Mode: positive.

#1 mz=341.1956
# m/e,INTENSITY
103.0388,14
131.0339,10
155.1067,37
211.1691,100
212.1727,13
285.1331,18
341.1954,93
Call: Mass differences fit C4H8 to 285.1331. Formula candidates: C18H29O6+, score 0.77. If C18H29O6+: fragments: 285.1331 C14H21O6+, 211.1691 C13H23O2+, 155.1067 C9H15O2+, 131.0339 C5H7O4+, 103.0388 C4H7O3+. RT 904 s.

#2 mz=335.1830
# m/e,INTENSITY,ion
57.0702,1,C4H9+
109.0645,1,C7H9O+
123.0801,1,C8H11O+
152.0830,2,C9H12O2+•
177.0527,1,C8H10NaO3+
205.0834,4,C10H14NaO3+
220.1068,19,
221.1102,2,
250.9926,2,
261.1097,1,C13H18NaO4+ loss of C4H10O
278.9874,11,
279.9914,1,
317.1721,7,C17H26NaO4+ loss of H2O
318.1773,1,
335.1826,100,C17H28NaO5+ (precursor)
Call: C17H28NaO5+; most likely C17H28O5 as [M+Na]+. No structure assigned. A better scan would help confirm this. (p = 0.72). RT 856 s.

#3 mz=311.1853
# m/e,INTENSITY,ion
57.0702,7,C4H9+
111.0438,5,C6H7O2+
123.0802,4,C8H11O+
139.0389,8,C7H7O3+
140.1071,9,
149.0959,8,C10H13O+
153.0546,5,C8H9O3+
158.1174,17,
181.0493,6,C9H9O4+
191.1064,6,C12H15O2+
199.0599,5,C9H11O5+
209.1170,56,C12H17O3+
237.1119,100,C13H17O4+ loss of C4H10O
255.1224,38,C13H19O5+ loss of C4H8
265.1796,18,C16H25O3+ loss of CH2O2
269.1533,27,
293.1519,5,
Call: Best ion formula, uncertain: C17H27O5+. (p = 0.81). RT 870 s.

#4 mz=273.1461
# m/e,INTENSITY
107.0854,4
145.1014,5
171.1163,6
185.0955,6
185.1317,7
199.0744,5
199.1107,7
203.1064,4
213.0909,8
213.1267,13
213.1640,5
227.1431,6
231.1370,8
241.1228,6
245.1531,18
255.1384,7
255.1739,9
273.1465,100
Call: Ion formula C15H22NaO3+; adduct and structure open. This ion alone may not settle the call. RT 943 s.

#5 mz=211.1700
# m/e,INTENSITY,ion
155.1066,17,C9H15O2+ loss of C4H8
211.1691,100,C13H23O2+ (precursor)
Call: C13H23O2+; most likely C13H22O2 as [M+H]+. No structure assigned. (p = 0.74). RT 909 s.

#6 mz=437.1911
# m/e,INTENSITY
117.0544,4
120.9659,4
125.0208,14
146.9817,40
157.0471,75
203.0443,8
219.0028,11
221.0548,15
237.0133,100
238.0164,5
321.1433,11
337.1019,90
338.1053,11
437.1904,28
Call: Formula candidates: C17H35NaO9P+, score 0.67. Top candidate: [M+Na]+ of C17H35O9P. If C17H35NaO9P+: main product ions: 337.1019 C11H23NaO8P+, 321.1433 C12H27NaO6P+, 237.0133 C5H11NaO7P+, 221.0548 C6H15NaO5P+, 219.0028 C5H9NaO6P+, 203.0443 C6H13NaO4P+, 157.0471 C5H10NaO4+, 146.9817 C2H5NaO4P+, 125.0208 C4H6NaO3+, 117.0544 C5H9O3+. RT 950 s.

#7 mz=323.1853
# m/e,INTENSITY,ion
57.0696,11,C4H9+
115.0387,12,C5H7O3+
137.0960,12,C9H13O+
147.0804,9,C10H11O+
161.0962,8,C11H13O+
163.1116,16,C11H15O+
165.0907,39,C10H13O2+
179.0338,29,C9H7O4+
179.1070,10,C11H15O2+
183.1019,8,C10H15O3+
189.0908,31,C12H13O2+
191.1068,9,C12H15O2+
193.0859,9,C11H13O3+
203.1429,8,C14H19O+
205.1215,8,C13H17O2+
207.1013,25,C12H15O3+
209.1293,11,
217.0856,15,
221.1163,9,C13H17O3+
231.1375,9,C15H19O2+ loss of C3H8O3
235.0961,100,C13H15O4+ loss of C5H12O
239.1266,10,C13H19O4+ loss of C5H8O
245.1531,57,C16H21O2+ loss of C2H6O3
249.1107,19,
263.1633,31,C16H23O3+ loss of C2H4O2
267.1222,12,C14H19O5+ loss of C4H8
273.1478,13,C17H21O3+ loss of CH6O2
291.1572,15,
Call: C18H27O5+; most likely C18H26O5 as [M+H]+. No structure assigned. (p = 0.88). RT 915 s.

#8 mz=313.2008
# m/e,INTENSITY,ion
83.0852,29,C6H11+
95.0849,9,C7H11+
97.1005,9,C7H13+
101.0234,11,C4H5O3+
119.0857,14,C9H11+
123.0439,20,C7H7O2+
133.1013,15,C10H13+
141.0542,10,C7H9O3+
161.0957,19,C11H13O+
167.1061,13,C10H15O2+
169.0494,24,C8H9O4+
171.0643,9,C8H11O4+
173.0950,9,
175.1121,21,
179.1065,56,C11H15O2+
185.1174,16,C10H17O3+
193.1217,22,C12H17O2+
197.1164,22,C11H17O3+
203.1067,15,
221.1166,33,
225.1108,41,
227.1263,11,
239.1262,13,
249.1850,34,C16H25O2+ loss of CH2O2 + H2O
253.1207,10,
253.1590,18,
267.1951,100,C16H27O3+ loss of CH2O2
295.1678,9,
Call: C17H29O5+; most likely C17H28O5 as [M+H]+. No structure assigned. (p = 0.85). RT 916 s.

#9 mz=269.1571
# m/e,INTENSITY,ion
57.0703,1,C4H9+
157.0495,7,
191.1430,9,C13H19O+ loss of C2H6OS
192.1464,1,
206.1665,2,C14H22O+•
213.0942,15,C11H17O2S+ loss of C4H8
213.1121,9,
214.0974,1,
251.1642,2,
252.1539,6,C15H24OS+•
253.1575,1,
254.1333,3,C14H22O2S+•
269.1564,100,C15H25O2S+ (precursor)
Call: C15H25O2S+; most likely C15H24O2S as [M+H]+. No structure assigned. (p = 0.90). RT 889 s.
Structure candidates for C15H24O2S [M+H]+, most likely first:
2,6-ditert-butyl-4-methylsulfinylphenol, CS(=O)c1cc(C(C)(C)C)c(O)c(C(C)(C)C)c1, p=0.48
something else, p=0.52

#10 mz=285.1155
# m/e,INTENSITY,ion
81.0332,16,C5H5O+
95.0488,32,C6H7O+
109.1010,6,C8H13+
113.0417,8,C6H9S+
119.0853,8,C9H11+
121.1010,6,C9H13+
123.0439,58,C7H7O2+
133.1011,10,C10H13+
137.0960,9,C9H13O+
145.1010,11,C11H13+
147.1167,27,C11H15+
155.0524,10,C8H11OS+
161.0958,8,C11H13O+
165.0732,12,C10H13S+
165.0908,9,C10H13O2+
167.0523,7,C9H11OS+
169.0316,89,C8H9O2S+
173.0961,7,C12H13O+
179.0893,100,C11H15S+
179.1053,79,
181.1045,6,C11H17S+
183.0835,13,C10H15OS+
191.1065,8,C12H15O2+ loss of C2H6O2S
197.0989,7,C11H17OS+ loss of C3H4O3
207.0837,20,C12H15OS+ loss of C2H6O3
215.0372,7,C9H11O4S+ loss of C5H10
225.0941,50,C12H17O2S+ loss of C2H4O2
229.0524,8,C10H13O4S+ loss of C4H8
Call: Best ion formula, uncertain: C14H21O4S+. (p = 0.65). RT 950 s.

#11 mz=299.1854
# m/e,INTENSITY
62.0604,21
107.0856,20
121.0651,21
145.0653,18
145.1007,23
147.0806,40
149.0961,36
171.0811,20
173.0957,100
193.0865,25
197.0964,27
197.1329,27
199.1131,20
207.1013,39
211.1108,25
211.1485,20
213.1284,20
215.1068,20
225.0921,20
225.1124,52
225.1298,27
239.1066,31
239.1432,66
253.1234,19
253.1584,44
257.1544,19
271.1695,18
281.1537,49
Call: Probably not a sample metabolite as such: calcium adduct ion, CaC11H30N3O2Na+. (p = 0.51). RT 864 s.

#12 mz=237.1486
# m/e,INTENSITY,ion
149.1324,7,C11H17+ loss of C3H4O3
159.1167,8,C12H15+ loss of C2H6O3
163.1116,6,C11H15O+ loss of C3H6O2
177.1272,58,C12H17O+ loss of C2H4O2
187.1116,6,C13H15O+ loss of CH6O2
205.1220,100,C13H17O2+ loss of CH4O
Call: C14H21O3+; most likely C14H20O3 as [M+H]+. No structure assigned. (p = 0.89). RT 878 s.

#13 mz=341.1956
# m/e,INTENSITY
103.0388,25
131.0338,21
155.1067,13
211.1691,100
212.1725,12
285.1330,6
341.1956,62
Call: Formula candidates: C18H29O6+, score 0.84. If C18H29O6+: assigned ions: 285.1330 C14H21O6+, 211.1691 C13H23O2+, 155.1067 C9H15O2+, 131.0338 C5H7O4+, 103.0388 C4H7O3+. RT 944 s.

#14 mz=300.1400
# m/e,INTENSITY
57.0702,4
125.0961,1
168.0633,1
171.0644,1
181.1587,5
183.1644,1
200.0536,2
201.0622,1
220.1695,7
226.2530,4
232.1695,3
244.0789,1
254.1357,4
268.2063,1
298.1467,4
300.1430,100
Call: By mass alone: 125.0961 C8H13O+, 57.0702 C4H9+. RT 942 s.

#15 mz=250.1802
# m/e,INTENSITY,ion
57.0697,4,C4H9+
138.0549,3,C7H8NO2+
177.0910,3,C11H13O2+ loss of C4H11N
194.1175,59,C11H16NO2+ loss of C4H8
195.1209,5,
233.1535,6,C15H21O2+ loss of NH3
250.1800,100,C15H24NO2+ (precursor)
Call: [M+H]+ of C15H23NO2; best candidate, uncertain: 3,5-ditert-butyl-4-hydroxybenzamide, CC(C)(C)c1cc(C(N)=O)cc(C(C)(C)C)c1O. (p = 0.61). RT 849 s.
Structure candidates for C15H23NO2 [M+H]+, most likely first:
3,5-ditert-butyl-4-hydroxybenzamide, CC(C)(C)c1cc(C(N)=O)cc(C(C)(C)C)c1O, p=0.61
2,3-ditert-butyl-4-hydroxybenzamide, CC(C)(C)c1c(O)ccc(C(N)=O)c1C(C)(C)C, p=0.04
something else, p=0.35

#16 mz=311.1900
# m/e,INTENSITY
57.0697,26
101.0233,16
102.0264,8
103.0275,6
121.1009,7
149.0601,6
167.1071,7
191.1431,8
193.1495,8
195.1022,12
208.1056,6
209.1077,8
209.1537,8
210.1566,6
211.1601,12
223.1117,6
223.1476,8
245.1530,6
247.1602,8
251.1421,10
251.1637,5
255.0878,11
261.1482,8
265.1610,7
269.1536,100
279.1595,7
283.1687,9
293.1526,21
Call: By mass alone: 121.1009 C9H13+, 101.0233 C4H5O3+, 57.0697 C4H9+. RT 903 s.

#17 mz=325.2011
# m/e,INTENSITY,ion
57.0697,10,C4H9+
85.0282,7,C4H5O2+
101.0231,20,C4H5O3+
109.1010,9,C8H13+
121.0646,9,C8H9O+
135.0439,33,C8H7O2+
137.0960,63,C9H13O+
153.0547,8,C8H9O3+
163.0389,75,C9H7O3+
165.0909,14,C10H13O2+
167.0703,15,C9H11O3+
181.0495,45,C9H9O4+
191.1066,19,C12H15O2+
193.0858,7,C11H13O3+
195.0650,11,C10H11O4+
205.1223,7,C13H17O2+
209.1170,59,C12H17O3+
211.0964,19,C11H15O4+
213.0756,38,C10H13O5+
219.1012,24,
225.1117,13,C12H17O4+
237.1118,37,C13H17O4+ loss of C5H12O
251.1263,9,
265.1797,92,C16H25O3+ loss of C2H4O2
267.1588,19,C15H23O4+ loss of C3H6O
268.1305,12,C14H20O5+•
269.1380,100,C14H21O5+ loss of C4H8
293.1747,51,C17H25O4+ loss of CH4O
Call: C18H29O5+; most likely C18H28O5 as [M+H]+. No structure assigned. (p = 0.79). RT 901 s.

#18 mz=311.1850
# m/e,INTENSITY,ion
57.0705,4,C4H9+
153.0544,6,C8H9O3+
167.1064,5,C10H15O2+
181.0493,15,C9H9O4+
191.1059,5,C12H15O2+
195.1016,5,C11H15O3+
199.0604,6,C9H11O5+
209.1170,100,C12H17O3+
237.1118,55,C13H17O4+ loss of C4H10O
251.1637,5,C15H23O3+ loss of C2H4O2
255.1210,5,
261.1481,5,C16H21O3+ loss of CH6O2
265.1574,4,
265.1794,20,C16H25O3+ loss of CH2O2
269.1534,27,
293.1757,11,
Call: C17H27O5+; most likely C17H26O5 as [M+H]+. No structure assigned. (p = 0.88). RT 945 s.

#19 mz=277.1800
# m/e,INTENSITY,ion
179.1068,5,C11H15O2+ loss of C6H10O
235.1693,100,C15H23O2+ loss of C2H2O
236.1727,12,
277.1797,52,C17H25O3+ (precursor)
Call: C17H25O3+; most likely C17H24O3 as [M+H]+. No structure assigned. (p = 0.74). RT 881 s.
Structure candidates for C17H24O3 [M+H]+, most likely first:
(3,6-ditert-butyl-2-formylphenyl) acetate, CC(=O)Oc1c(C(C)(C)C)ccc(C(C)(C)C)c1C=O, p=0.09
(2,6-ditert-butyl-4-formylphenyl) acetate, CC(=O)Oc1c(C(C)(C)C)cc(C=O)cc1C(C)(C)C, p=0.04
CC(=O)OC=C1C=C(C(C)(C)C)C(=O)C(C(C)(C)C)=C1, p=0.03
something else, p=0.84

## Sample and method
Sample origin: Ostreopsis
Acquired on: LTQ Orbitrap Elite
Material: culture supernatant
Extract: PPL solid phase extraction at pH 2
Dataset: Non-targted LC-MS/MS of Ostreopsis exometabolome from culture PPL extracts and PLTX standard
Keywords: Ostreopsis, DOM, exometabolome
